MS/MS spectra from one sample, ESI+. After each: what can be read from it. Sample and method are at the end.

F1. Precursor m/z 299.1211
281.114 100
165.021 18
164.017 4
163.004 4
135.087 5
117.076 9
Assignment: Ion formula C17H19N2OS+; adduct and structure open. This scan alone may not settle the call. RT = 10.7 min

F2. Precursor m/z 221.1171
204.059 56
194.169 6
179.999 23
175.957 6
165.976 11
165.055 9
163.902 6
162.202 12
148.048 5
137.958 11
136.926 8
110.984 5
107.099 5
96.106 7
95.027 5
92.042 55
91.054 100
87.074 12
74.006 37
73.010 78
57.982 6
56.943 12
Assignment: Tentative composition C13H17O3+. Much of the strong signal is not assigned to this ion. RT = 10.7 min

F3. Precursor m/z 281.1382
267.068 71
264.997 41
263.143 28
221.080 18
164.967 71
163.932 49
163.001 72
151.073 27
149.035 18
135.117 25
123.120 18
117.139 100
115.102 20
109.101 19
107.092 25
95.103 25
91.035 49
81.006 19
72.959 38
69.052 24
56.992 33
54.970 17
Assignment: Unassigned. RT = 10.7 min

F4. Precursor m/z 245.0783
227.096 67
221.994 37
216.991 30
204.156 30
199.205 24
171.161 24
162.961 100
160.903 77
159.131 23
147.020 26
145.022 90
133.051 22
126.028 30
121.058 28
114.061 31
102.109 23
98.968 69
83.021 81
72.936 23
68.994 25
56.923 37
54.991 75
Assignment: Tentative composition C12H14NaO4+. Much of the strong signal is not assigned to this ion. RT = 10.7 min

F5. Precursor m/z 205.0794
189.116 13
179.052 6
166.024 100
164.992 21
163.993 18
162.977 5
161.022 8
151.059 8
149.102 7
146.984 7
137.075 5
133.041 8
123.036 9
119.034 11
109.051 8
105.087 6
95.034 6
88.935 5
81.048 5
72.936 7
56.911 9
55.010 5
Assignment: Tentative composition C11H13N2S+. This scan alone may not settle the call. Much of the strong signal is not assigned to this ion. RT = 10.7 min

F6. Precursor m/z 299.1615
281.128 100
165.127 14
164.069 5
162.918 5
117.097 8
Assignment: Tentative composition C17H24NaO3+. This ion alone may not settle the call. Much of the strong signal is not assigned to this ion. RT = 10.7 min

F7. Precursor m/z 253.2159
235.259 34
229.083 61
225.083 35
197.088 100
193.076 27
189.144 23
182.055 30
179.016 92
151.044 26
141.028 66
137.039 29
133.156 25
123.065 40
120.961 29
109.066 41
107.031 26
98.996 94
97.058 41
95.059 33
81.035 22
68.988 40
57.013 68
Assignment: Not annotated. RT = 10.7 min

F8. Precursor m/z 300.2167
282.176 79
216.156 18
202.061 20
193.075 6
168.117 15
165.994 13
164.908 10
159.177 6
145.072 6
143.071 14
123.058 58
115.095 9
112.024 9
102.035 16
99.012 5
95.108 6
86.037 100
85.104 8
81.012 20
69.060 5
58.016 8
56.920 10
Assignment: Tentative composition C16H30NO4+. This scan alone may not settle the call. Much of the strong signal is not assigned to this ion. RT = 10.7 min

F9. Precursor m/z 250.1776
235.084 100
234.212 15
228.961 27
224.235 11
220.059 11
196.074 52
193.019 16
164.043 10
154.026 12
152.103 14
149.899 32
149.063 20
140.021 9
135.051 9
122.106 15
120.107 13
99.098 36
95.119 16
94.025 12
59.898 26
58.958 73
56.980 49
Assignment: Tentative composition C13H25NNaO2+. This ion alone may not settle the call. Much of the strong signal is not assigned to this ion. RT = 10.7 min

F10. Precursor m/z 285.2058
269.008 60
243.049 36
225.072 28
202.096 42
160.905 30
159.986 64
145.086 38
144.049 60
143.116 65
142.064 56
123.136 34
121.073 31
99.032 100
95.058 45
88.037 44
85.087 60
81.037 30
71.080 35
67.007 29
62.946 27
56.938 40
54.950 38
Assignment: Unassigned. RT = 10.7 min

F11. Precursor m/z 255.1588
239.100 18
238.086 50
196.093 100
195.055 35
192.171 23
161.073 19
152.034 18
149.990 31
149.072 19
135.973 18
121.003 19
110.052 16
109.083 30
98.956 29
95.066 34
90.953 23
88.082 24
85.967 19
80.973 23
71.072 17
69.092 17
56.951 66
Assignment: No annotation. RT = 10.7 min

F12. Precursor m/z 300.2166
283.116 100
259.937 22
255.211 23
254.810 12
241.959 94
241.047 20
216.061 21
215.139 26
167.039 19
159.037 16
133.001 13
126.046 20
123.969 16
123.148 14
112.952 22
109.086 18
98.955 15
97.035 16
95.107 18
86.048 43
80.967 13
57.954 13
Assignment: Tentative composition C16H30NO4+. This scan alone may not settle the call. Much of the strong signal is not assigned to this ion. RT = 10.7 min

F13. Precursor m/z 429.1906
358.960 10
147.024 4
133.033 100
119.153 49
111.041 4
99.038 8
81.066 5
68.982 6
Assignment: Tentative composition C24H29O7+. This ion alone may not settle the call. RT = 10.7 min

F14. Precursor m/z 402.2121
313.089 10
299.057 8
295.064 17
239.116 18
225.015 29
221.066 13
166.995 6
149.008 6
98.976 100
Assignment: Likely siloxane background ion. This scan alone may not settle the call. Estimated probability 0.93. RT = 10.7 min

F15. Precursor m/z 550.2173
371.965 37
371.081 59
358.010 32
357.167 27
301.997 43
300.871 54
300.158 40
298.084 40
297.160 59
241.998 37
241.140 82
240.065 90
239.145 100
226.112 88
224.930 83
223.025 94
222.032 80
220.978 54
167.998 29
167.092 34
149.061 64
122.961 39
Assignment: Precursor loses C12H20O10 to 226.112. RT = 10.7 min

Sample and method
Sample origin: Homo sapiens
Mass spectrometer: Orbitrap Eclipse
Material: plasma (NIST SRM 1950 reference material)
Method: MS/MS in quadrupole linear ion trap
Project: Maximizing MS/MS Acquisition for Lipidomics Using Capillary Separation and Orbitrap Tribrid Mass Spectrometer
